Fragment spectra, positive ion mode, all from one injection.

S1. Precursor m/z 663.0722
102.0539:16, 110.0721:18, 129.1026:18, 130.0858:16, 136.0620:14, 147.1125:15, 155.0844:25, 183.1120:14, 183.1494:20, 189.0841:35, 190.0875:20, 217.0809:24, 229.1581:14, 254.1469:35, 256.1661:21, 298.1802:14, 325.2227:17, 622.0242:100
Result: Fragments with one fitting formula: 102.0539 C4H8NO2+. RT 3.9 min.

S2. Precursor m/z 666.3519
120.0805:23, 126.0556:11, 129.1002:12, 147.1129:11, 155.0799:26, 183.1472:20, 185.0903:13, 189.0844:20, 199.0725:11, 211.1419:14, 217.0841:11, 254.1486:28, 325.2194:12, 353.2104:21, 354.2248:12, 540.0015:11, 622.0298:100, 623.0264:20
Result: Fragments with one fitting formula: 126.0556 C6H8NO2+. RT 3.9 min.

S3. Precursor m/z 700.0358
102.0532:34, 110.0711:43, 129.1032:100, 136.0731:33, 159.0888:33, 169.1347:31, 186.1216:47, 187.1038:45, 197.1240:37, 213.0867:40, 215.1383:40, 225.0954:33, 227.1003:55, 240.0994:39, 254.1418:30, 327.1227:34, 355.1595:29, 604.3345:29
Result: Fragments with one fitting formula: 169.1347 C9H17N2O+. RT 4.1 min.

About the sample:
Organism: Homo sapiens
MS platform: maXis
Preparation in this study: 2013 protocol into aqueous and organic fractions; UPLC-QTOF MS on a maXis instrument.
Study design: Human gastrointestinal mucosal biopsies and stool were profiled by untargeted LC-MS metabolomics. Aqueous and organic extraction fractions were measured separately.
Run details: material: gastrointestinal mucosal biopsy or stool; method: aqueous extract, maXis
Project: Human dataset
Tags: Human, Gastrointestinal tract
